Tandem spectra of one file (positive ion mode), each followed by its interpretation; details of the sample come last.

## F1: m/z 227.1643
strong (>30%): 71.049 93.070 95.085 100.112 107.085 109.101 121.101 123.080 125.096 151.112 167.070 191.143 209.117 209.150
Ion C13H23O3+, likely [M+H]+ of C13H22O3; structure open. Confidence 0.79. Eluted at 239 s.
Peak assignments: m/z 71.049 C4H7O+; m/z 93.070 C7H9+; m/z 95.085 C7H11+; m/z 107.085 C8H11+; m/z 109.101 C8H13+; m/z 121.101 C9H13+; m/z 123.080 C8H11O+; m/z 125.096 C8H13O+; m/z 151.112 C10H15O+; m/z 191.143 C13H19O+

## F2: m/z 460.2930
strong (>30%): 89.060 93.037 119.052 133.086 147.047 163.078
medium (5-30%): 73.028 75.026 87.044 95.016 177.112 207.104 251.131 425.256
Losses from the precursor: H2O + NH3 to 425.256. Low-mass fragments fit 133.086 C6H13O3+, 89.060 C4H9O2+, 87.044 C4H7O2+, 73.028 C3H5O2+. Commonly read as 133.086 (polyethylene glycol unit), 89.060 (polyethylene glycol unit), though other structures fit. Eluted at 232 s.

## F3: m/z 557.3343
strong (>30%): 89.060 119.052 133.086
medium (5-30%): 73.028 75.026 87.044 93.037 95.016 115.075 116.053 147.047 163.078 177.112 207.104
Low-mass fragments fit 133.086 C6H13O3+, 115.075 C6H11O2+, 89.060 C4H9O2+, 87.044 C4H7O2+, 73.028 C3H5O2+. Commonly read as 133.086 (polyethylene glycol unit), 89.060 (polyethylene glycol unit), though other structures fit. Formula candidates: C26H53O10S+, score 0.16. Eluted at 246 s.

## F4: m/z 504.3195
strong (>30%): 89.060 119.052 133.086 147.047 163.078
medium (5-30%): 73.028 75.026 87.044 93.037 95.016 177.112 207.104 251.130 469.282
Low-mass fragments fit 133.086 C6H13O3+, 89.060 C4H9O2+, 87.044 C4H7O2+, 73.028 C3H5O2+. Commonly read as 133.086 (polyethylene glycol unit), 89.060 (polyethylene glycol unit), though other structures fit. Eluted at 237 s.

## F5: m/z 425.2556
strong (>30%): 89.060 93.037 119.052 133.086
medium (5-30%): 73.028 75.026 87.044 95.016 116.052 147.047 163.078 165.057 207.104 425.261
Formula candidates: C20H41O7S+, score 0.75. The first would be C20H40O7S as [M+H]+. If C20H41O7S+: fragment formulas: 207.104 C9H19O3S+, 165.057 C6H13O3S+, 163.078 C7H15O2S+, 147.047 C6H11O2S+, 133.086 C6H13O3+, 119.052 C5H11OS+, 95.016 C2H7O2S+, 93.037 C3H9OS+, 89.060 C4H9O2+, 87.044 C4H7O2+, 75.026 C3H7S+, 73.028 C3H5O2+. Eluted at 233 s.

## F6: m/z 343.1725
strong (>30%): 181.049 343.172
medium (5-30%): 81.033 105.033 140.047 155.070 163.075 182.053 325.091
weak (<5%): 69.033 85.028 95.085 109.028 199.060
Tentative composition C15H28NaO7+. This ion alone may not settle the call. Confidence 0.59. Eluted at 234 s.
Peak assignments: m/z 81.033 C5H5O+; m/z 85.028 C4H5O2+; m/z 105.033 C7H5O+; m/z 155.070 C8H11O3+; m/z 163.075 C10H11O2+; m/z 181.049 C9H9O4+; m/z 343.172 C15H28NaO7+ (precursor)

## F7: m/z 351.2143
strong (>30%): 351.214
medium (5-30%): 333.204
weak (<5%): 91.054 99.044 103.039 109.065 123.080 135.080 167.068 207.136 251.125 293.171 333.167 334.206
Ion C18H32NaO5+, likely [M+Na]+ of C18H32O5; structure open. This scan alone may not settle the call. Confidence 0.81. Eluted at 225 s.
Peak assignments: m/z 91.054 C7H7+; m/z 99.044 C5H7O2+; m/z 103.039 C4H7O3+; m/z 109.065 C7H9O+; m/z 123.080 C8H11O+; m/z 135.080 C9H11O+; m/z 167.068 C7H12NaO3+; m/z 207.136 C11H20NaO2+; m/z 251.125 C12H20NaO4+; m/z 293.171 C15H26NaO4+; m/z 333.204 C18H30NaO4+; m/z 351.214 C18H32NaO5+ (precursor)

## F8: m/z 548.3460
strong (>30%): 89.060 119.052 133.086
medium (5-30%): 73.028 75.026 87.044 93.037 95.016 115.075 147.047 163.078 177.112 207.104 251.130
Low-mass fragments fit 133.086 C6H13O3+, 115.075 C6H11O2+, 89.060 C4H9O2+, 87.044 C4H7O2+, 73.028 C3H5O2+. Commonly read as 133.086 (polyethylene glycol unit), 89.060 (polyethylene glycol unit), though other structures fit. Eluted at 240 s.

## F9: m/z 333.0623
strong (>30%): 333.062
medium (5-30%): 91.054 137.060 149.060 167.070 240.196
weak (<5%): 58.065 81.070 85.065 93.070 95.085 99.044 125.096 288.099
Likely Sulfadimethoxine, COc1cc(NS(=O)(=O)c2ccc(N)cc2)nc(OC)n1 (C12H14N4O4S, [M+Na]+). Likely class: Benzene and substituted derivatives. This ion alone may not settle the call. Confidence 0.73. Eluted at 229 s.
Peak assignments: m/z 58.065 C3H8N+; m/z 81.070 C6H9+; m/z 85.065 C5H9O+; m/z 91.054 C7H7+; m/z 93.070 C7H9+; m/z 95.085 C7H11+; m/z 99.044 C5H7O2+; m/z 125.096 C8H13O+; m/z 137.060 C8H9O2+; m/z 149.060 C9H9O2+; m/z 167.070 C9H11O3+; m/z 333.062 C12H14N4NaO4S+ (precursor)

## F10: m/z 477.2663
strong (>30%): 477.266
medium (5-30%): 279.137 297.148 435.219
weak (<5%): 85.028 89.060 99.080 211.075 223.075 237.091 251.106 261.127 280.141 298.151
Composition C21H42NaO10+; not identified further. This ion alone may not settle the call. Eluted at 221 s.

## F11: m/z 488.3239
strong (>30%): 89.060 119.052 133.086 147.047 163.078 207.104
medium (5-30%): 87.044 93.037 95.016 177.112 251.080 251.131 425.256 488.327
Low-mass fragments fit 133.086 C6H13O3+, 89.060 C4H9O2+, 87.044 C4H7O2+. Commonly read as 133.086 (polyethylene glycol unit), 89.060 (polyethylene glycol unit), though other structures fit. Eluted at 234 s.

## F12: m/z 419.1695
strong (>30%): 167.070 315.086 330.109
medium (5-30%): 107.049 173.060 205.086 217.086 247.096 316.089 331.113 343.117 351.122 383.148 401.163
[M+H]+ of C22H26O8; probably syringaresinol, COc1cc(C2OCC3C(c4cc(OC)c(O)c(OC)c4)OCC23)cc(OC)c1O or a near isomer. Confidence 0.80. Eluted at 243 s.
Peak assignments: m/z 107.049 C7H7O+; m/z 167.070 C9H11O3+; m/z 173.060 C11H9O2+; m/z 205.086 C12H13O3+; m/z 217.086 C13H13O3+; m/z 247.096 C14H15O4+; m/z 315.086 C17H15O6+; m/z 330.109 C18H18O6+•; m/z 343.117 C19H19O6+; m/z 351.122 C21H19O5+; m/z 383.148 C22H23O6+
Chance of each structure for C22H26O8 [M+H]+: syringaresinol, COc1cc(C2OCC3C(c4cc(OC)c(O)c(OC)c4)OCC23)cc(OC)c1O 0.34; not listed 0.66

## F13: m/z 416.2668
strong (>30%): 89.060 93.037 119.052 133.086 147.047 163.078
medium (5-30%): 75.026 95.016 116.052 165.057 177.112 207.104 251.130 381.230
Tentative composition C18H42NO7S+. This spectrum alone may not be enough to confirm it. Confidence 0.65. Eluted at 228 s.
Peak assignments: m/z 75.026 C3H7S+; m/z 89.060 C4H9O2+; m/z 93.037 C3H9OS+; m/z 95.016 C2H7O2S+; m/z 119.052 C5H11OS+; m/z 133.086 C6H13O3+; m/z 147.047 C6H11O2S+; m/z 163.078 C7H15O2S+; m/z 165.057 C6H13O3S+; m/z 177.112 C8H17O4+; m/z 207.104 C9H19O3S+; m/z 381.230 C18H37O6S+
Chance of each structure for C18H38O7S [M+NH4]+: 2-[2-(2-dodecoxyethoxy)ethoxy]ethyl hydrogen sulfate, CCCCCCCCCCCCOCCOCCOCCOS(=O)(=O)O 0.21; not listed 0.79

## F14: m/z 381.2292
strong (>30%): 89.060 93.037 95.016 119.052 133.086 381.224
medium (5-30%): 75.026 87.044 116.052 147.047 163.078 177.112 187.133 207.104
Formula candidates: C18H37O6S+, score 0.54. The first would be C18H36O6S as [M+H]+. If C18H37O6S+: fragment formulas: 207.104 C9H19O3S+, 187.133 C10H19O3+, 177.112 C8H17O4+, 163.078 C7H15O2S+, 147.047 C6H11O2S+, 133.086 C6H13O3+, 119.052 C5H11OS+, 95.016 C2H7O2S+, 93.037 C3H9OS+, 89.060 C4H9O2+, 87.044 C4H7O2+, 75.026 C3H7S+. Eluted at 229 s.

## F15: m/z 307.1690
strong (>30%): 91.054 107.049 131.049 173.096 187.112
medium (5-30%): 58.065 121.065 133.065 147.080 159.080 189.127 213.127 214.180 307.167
Composition C21H23O2+; not identified further. This scan alone may not settle the call. Confidence 0.94. Eluted at 243 s.
Peak assignments: m/z 91.054 C7H7+; m/z 107.049 C7H7O+; m/z 121.065 C8H9O+; m/z 131.049 C9H7O+; m/z 133.065 C9H9O+; m/z 147.080 C10H11O+; m/z 159.080 C11H11O+; m/z 173.096 C12H13O+; m/z 187.112 C13H15O+; m/z 189.127 C13H17O+; m/z 213.127 C15H17O+; m/z 307.167 C21H23O2+ (precursor)

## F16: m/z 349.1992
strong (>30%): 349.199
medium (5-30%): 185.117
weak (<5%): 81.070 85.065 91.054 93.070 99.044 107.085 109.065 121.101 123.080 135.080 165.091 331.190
Composition C20H29O5+; not identified further. This scan alone may not settle the call. Confidence 0.96. Eluted at 239 s.
Peak assignments: m/z 81.070 C6H9+; m/z 85.065 C5H9O+; m/z 91.054 C7H7+; m/z 93.070 C7H9+; m/z 99.044 C5H7O2+; m/z 107.085 C8H11+; m/z 109.065 C7H9O+; m/z 121.101 C9H13+; m/z 123.080 C8H11O+; m/z 135.080 C9H11O+; m/z 165.091 C10H13O2+; m/z 185.117 C10H17O3+; m/z 331.190 C20H27O4+; m/z 349.199 C20H29O5+ (precursor)

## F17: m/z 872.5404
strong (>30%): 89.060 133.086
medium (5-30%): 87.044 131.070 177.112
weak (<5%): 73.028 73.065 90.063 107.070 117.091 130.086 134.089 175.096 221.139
Likely OCCOCCOCCOCCOCCOCCOCCOCCOCCOCCOCCOCCOCCOCCOCCOCCOCCOCCOCCO (C38H78O20, [M+NH4]+). Likely class: Organooxygen compounds. Confidence 0.73. Eluted at 223 s.
Peak assignments: m/z 87.044 C4H7O2+; m/z 89.060 C4H9O2+ (piece *CCOCCO); m/z 131.070 C6H11O3+; m/z 133.086 C6H13O3+ (piece *CCOCCOCCO); m/z 175.096 C8H15O4+; m/z 177.112 C8H17O4+ (piece *CCOCCOCCOCCO)
Chance of each structure for C38H78O20 [M+NH4]+: OCCOCCOCCOCCOCCOCCOCCOCCOCCOCCOCCOCCOCCOCCOCCOCCOCCOCCOCCO 0.73; not listed 0.27

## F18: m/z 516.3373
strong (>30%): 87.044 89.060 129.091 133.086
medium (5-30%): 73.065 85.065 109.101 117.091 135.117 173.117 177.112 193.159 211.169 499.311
Tentative composition C23H50NO11+. Confidence 0.67. Eluted at 227 s.
Peak assignments: m/z 73.065 C4H9O+; m/z 85.065 C5H9O+; m/z 87.044 C4H7O2+; m/z 89.060 C4H9O2+; m/z 109.101 C8H13+; m/z 117.091 C6H13O2+; m/z 129.091 C7H13O2+; m/z 133.086 C6H13O3+; m/z 135.117 C10H15+; m/z 173.117 C9H17O3+; m/z 177.112 C8H17O4+; m/z 193.159 C13H21O+; m/z 211.169 C13H23O2+; m/z 499.311 C23H47O11+
Chance of each structure for C23H46O11 [M+NH4]+: C=CCOCCOCCOCCOCCOCCOCCOCCOCCOCCOCCO 0.15; C=C(C)OCCOCCOCCOCCOCCOCCOCCOCCOCCOCCO (in silico) 0.07; not listed 0.78

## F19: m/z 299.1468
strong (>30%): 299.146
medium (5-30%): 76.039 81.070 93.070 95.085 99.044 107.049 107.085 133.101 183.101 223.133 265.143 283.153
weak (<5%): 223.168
Tentatively the lipid MG 10:1;O2 (C13H24O6, [M+Na]+). This ion alone may not settle the call. Confidence 0.64. Eluted at 227 s.
Peak assignments: m/z 81.070 C6H9+; m/z 93.070 C7H9+; m/z 95.085 C7H11+; m/z 99.044 C5H7O2+; m/z 107.049 C7H7O+; m/z 107.085 C8H11+; m/z 133.101 C10H13+; m/z 183.101 C10H15O3+; m/z 223.133 C13H19O3+; m/z 299.146 C13H24NaO6+ (precursor)

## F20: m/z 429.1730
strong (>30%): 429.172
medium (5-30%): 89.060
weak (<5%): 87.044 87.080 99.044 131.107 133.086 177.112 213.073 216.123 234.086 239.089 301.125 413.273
Ion C18H30NaO10+, likely [M+Na]+ of C18H30O10; structure open. This scan alone may not settle the call. Confidence 0.75. Eluted at 226 s.
Peak assignments: m/z 87.044 C4H7O2+; m/z 87.080 C5H11O+; m/z 89.060 C4H9O2+; m/z 99.044 C5H7O2+; m/z 131.107 C7H15O2+; m/z 133.086 C6H13O3+; m/z 177.112 C8H17O4+; m/z 213.073 C8H14NaO5+; m/z 234.086 C11H15NaO4+•; m/z 239.089 C10H16NaO5+; m/z 301.125 C12H22NaO7+; m/z 429.172 C18H30NaO10+ (precursor)

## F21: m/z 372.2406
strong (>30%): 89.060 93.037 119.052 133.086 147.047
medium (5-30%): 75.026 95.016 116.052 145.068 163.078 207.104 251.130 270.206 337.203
Losses from the precursor: H2O + NH3 to 337.203. Low-mass fragments fit 133.086 C6H13O3+, 89.060 C4H9O2+. Commonly read as 133.086 (polyethylene glycol unit), 89.060 (polyethylene glycol unit), though other structures fit. Eluted at 222 s.

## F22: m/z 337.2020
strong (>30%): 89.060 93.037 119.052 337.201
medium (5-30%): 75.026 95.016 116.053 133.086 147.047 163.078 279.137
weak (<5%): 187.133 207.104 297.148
Low-mass fragments fit 133.086 C6H13O3+, 89.060 C4H9O2+. Commonly read as 133.086 (polyethylene glycol unit), 89.060 (polyethylene glycol unit), though other structures fit. Eluted at 223 s.

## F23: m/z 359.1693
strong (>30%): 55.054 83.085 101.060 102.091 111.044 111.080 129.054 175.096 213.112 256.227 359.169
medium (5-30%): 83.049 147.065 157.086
Tentative composition C17H27O8+. Confidence 0.78. Eluted at 230 s.
Peak assignments: m/z 55.054 C4H7+; m/z 83.049 C5H7O+; m/z 83.085 C6H11+; m/z 101.060 C5H9O2+; m/z 111.044 C6H7O2+; m/z 111.080 C7H11O+; m/z 129.054 C6H9O3+; m/z 147.065 C6H11O4+; m/z 157.086 C8H13O3+; m/z 175.096 C8H15O4+; m/z 213.112 C11H17O4+; m/z 359.169 C17H27O8+ (precursor)

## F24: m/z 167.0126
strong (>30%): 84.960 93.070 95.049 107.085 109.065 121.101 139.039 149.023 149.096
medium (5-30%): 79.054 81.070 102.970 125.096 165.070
Likely inorganic or metal-containing ion. This scan alone may not settle the call. Confidence 0.78. Eluted at 242 s.

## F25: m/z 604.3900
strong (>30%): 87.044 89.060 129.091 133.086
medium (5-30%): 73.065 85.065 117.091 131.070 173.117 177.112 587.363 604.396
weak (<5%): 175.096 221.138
Tentatively C=CCOCCOCCOCCOCCOCCOCCOCCOCCOCCOCCOCCOCCO (C27H54O13, [M+NH4]+). Likely class: Organooxygen compounds. Confidence 0.56. Eluted at 236 s.
Peak assignments: m/z 73.065 C4H9O+; m/z 85.065 C5H9O+; m/z 87.044 C4H7O2+; m/z 89.060 C4H9O2+; m/z 117.091 C6H13O2+; m/z 129.091 C7H13O2+; m/z 131.070 C6H11O3+; m/z 133.086 C6H13O3+; m/z 173.117 C9H17O3+; m/z 177.112 C8H17O4+; m/z 587.363 C27H55O13+; m/z 604.396 C27H58NO13+ (precursor)
Chance of each structure for C27H54O13 [M+NH4]+: C=CCOCCOCCOCCOCCOCCOCCOCCOCCOCCOCCOCCOCCO 0.56; not listed 0.44

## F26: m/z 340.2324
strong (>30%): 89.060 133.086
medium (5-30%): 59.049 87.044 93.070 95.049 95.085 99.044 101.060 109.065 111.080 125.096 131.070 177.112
Tentative composition C15H34NO7+. Confidence 0.82. Eluted at 223 s.
Peak assignments: m/z 59.049 C3H7O+; m/z 87.044 C4H7O2+; m/z 89.060 C4H9O2+; m/z 93.070 C7H9+; m/z 95.049 C6H7O+; m/z 95.085 C7H11+; m/z 99.044 C5H7O2+; m/z 101.060 C5H9O2+; m/z 109.065 C7H9O+; m/z 111.080 C7H11O+; m/z 125.096 C8H13O+; m/z 131.070 C6H11O3+; m/z 133.086 C6H13O3+; m/z 177.112 C8H17O4+

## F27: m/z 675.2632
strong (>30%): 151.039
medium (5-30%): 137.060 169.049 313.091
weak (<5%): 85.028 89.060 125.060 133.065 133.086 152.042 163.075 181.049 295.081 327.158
[M+H]+ of C34H42O14; a weak lead is COc1cc(CC(CO)C(CO)Cc2ccc(OC3OC(COC(=O)c4ccc(O)c(OC)c4)C(O)C(O)C3O)c(OC)c2)ccc1O or something close to it. Likely class: Lignan glycosides. Confidence 0.52. Eluted at 238 s.
Peak assignments: m/z 89.060 C4H9O2+; m/z 137.060 C8H9O2+; m/z 151.039 C8H7O3+; m/z 163.075 C10H11O2+; m/z 169.049 C8H9O4+; m/z 295.081 C14H15O7+; m/z 313.091 C14H17O8+
Chance of each structure for C34H42O14 [M+H]+: COc1cc(CC(CO)C(CO)Cc2ccc(OC3OC(COC(=O)c4ccc(O)c(OC)c4)C(O)C(O)C3O)c(OC)c2)ccc1O 0.41; not listed 0.59

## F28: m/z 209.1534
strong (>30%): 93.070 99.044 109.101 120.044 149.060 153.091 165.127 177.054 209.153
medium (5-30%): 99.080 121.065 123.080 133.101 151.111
Ion C13H21O2+, likely [M+H]+ of C13H20O2; structure open. Confidence 0.80. Eluted at 231 s.
Peak assignments: m/z 93.070 C7H9+; m/z 99.044 C5H7O2+; m/z 99.080 C6H11O+; m/z 109.101 C8H13+; m/z 121.065 C8H9O+; m/z 123.080 C8H11O+; m/z 133.101 C10H13+; m/z 151.111 C10H15O+; m/z 153.091 C9H13O2+; m/z 165.127 C11H17O+; m/z 209.153 C13H21O2+ (precursor)

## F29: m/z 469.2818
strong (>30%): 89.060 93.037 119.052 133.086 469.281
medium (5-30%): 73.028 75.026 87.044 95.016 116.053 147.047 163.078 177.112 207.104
Low-mass fragments fit 133.086 C6H13O3+, 89.060 C4H9O2+, 87.044 C4H7O2+, 73.028 C3H5O2+. Commonly read as 133.086 (polyethylene glycol unit), 89.060 (polyethylene glycol unit), though other structures fit. Formula candidates: C22H45O8S+, score 0.16. Eluted at 238 s.

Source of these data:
Source given for the study: built environment
Mass spectrometer: Q Exactive
Study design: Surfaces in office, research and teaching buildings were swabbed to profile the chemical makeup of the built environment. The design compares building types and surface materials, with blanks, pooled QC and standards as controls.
Material: metal surface swab
Setting: teaching building
Extract: 50% ethanol
Surface location: building_door_handle
Method: C18 positive ESI Q Exactive Plus
Data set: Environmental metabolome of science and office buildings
Tags: built environment
Accession: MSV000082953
